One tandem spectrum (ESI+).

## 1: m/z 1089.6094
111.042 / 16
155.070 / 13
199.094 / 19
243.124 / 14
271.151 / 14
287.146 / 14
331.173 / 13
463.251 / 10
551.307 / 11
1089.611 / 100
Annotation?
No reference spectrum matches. Formula: undetermined. Eluted at 5.5 min.

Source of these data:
Organism: Zea mays
Mass spectrometer: Q-Exactive
Health: healthy
Method: Q-Exactive LC-MS/MS
Data set: 3D-Maize I
